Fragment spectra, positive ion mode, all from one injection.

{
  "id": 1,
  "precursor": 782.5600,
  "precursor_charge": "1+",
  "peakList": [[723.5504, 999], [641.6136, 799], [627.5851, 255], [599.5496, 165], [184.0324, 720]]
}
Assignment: Ion formula probably C44H81NO8P+. A better scan would help confirm this. RT 48.8 min.

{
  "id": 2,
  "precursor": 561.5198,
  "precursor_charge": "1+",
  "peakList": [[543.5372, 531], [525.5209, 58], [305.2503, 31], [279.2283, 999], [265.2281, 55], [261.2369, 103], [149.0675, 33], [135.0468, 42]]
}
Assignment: Ion formula probably C37H69O3+. A better scan would help confirm this. Much of the strong signal is not assigned to this ion. RT 48.5 min.

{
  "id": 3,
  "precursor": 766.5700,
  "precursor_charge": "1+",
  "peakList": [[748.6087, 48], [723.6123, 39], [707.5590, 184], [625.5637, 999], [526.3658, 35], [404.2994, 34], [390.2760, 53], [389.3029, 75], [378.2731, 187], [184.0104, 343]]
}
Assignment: Ion formula probably C44H81NO7P+. RT 48.6 min.
Assigned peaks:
- 707.5590 = C42H78NO5P+•
- 625.5637 = C39H78O3P+
- 389.3029 = C25H41O3+
- 378.2731 = C19H41NO4P+

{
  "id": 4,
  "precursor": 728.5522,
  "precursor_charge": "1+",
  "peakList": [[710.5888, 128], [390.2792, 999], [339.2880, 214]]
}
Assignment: Composition C41H79NO7P+; not identified further. A better scan would help confirm this. RT 48.1 min.

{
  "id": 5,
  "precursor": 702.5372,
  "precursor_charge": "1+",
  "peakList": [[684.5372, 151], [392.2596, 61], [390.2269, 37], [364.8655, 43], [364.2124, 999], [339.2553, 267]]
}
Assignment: Ion formula probably C39H77NO7P+. Class: Glycerophospholipids. A better scan would help confirm this. RT 50.1 min.
Assigned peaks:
- 364.2124 = C21H33O3P+•
- 339.2553 = C23H33NO+•

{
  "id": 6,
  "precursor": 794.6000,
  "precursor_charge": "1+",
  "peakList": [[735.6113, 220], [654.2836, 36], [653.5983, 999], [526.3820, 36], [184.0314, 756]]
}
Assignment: Ion formula probably C46H85NO7P+. A better scan would help confirm this. RT 49.9 min.

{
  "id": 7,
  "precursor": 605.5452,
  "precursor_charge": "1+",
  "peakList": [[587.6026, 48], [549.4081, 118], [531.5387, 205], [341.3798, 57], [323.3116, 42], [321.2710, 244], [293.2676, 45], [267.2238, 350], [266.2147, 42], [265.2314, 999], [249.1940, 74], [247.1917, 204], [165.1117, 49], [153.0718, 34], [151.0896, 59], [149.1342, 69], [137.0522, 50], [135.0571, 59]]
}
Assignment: Ion formula probably C39H73O4+. RT 50.3 min.

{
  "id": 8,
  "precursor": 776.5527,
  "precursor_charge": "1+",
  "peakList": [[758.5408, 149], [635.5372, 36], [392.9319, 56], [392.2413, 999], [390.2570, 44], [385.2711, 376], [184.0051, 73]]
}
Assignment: Ion formula probably C45H79NO7P+. RT 48.7 min.

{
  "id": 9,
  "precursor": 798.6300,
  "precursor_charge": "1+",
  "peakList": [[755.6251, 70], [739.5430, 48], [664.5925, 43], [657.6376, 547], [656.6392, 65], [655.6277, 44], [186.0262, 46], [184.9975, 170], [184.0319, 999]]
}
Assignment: Ion formula probably C46H89NO7P+. A better scan would help confirm this. RT 49.6 min.

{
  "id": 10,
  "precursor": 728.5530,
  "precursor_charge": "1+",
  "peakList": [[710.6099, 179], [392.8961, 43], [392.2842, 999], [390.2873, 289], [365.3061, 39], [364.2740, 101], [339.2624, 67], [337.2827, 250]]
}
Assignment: Ion formula probably C41H79NO7P+. RT 50.2 min.

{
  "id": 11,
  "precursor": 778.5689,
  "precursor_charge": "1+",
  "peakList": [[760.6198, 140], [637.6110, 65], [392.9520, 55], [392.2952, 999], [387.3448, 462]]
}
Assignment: Ion formula probably C45H81NO7P+. RT 49.5 min.

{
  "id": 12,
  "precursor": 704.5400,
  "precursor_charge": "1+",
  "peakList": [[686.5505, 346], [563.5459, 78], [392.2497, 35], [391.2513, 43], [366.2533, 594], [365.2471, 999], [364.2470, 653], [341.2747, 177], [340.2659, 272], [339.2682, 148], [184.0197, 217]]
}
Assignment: Ion formula probably C42H74NO7+. A better scan would help confirm this. RT 48.3 min.
Assigned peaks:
- 366.2533 = C25H34O2+•
- 365.2471 = C25H33O2+
- 364.2470 = C21H34NO4+

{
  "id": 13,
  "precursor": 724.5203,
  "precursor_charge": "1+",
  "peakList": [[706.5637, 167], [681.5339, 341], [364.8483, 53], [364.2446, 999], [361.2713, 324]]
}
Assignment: Ion formula probably C41H75NO7P+. A better scan would help confirm this. RT 48.2 min.
Assigned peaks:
- 364.2446 = C21H34NO4+
- 361.2713 = C23H37O3+

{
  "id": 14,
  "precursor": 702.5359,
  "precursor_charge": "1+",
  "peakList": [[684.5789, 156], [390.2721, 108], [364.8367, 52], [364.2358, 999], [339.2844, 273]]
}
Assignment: Ion formula probably C39H77NO7P+. A better scan would help confirm this. RT 48.0 min.
Assigned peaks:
- 390.2721 = C20H41NO4P+

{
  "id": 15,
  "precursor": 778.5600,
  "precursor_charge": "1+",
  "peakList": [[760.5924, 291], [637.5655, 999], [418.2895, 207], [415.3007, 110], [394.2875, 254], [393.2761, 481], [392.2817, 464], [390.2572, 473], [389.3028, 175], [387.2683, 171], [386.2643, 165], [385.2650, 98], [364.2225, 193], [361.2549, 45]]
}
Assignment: Ion formula probably C45H79NO7P+. What was isolated is the M+2 isotope of that ion. RT 48.4 min.

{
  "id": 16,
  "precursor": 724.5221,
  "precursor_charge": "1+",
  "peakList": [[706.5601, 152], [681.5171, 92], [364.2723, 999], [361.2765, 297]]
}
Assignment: Ion formula probably C41H75NO7P+. Class: Glycerophospholipids. A better scan would help confirm this. RT 49.3 min.
Assigned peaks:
- 681.5171 = C40H74O6P+ (loss of HNCO)

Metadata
Source: Homo sapiens
Mass spectrometer: LTQ Orbitrap Velos
Preparation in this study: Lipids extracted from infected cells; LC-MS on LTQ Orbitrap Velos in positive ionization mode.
Time: 0 h post-infection
Dose: MOI 5
Method: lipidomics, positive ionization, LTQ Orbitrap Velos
Strain: 2B4
Treatment: icSARS-CoV infection
Material: cells
Dataset: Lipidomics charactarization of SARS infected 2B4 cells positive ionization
Tags: proteomics
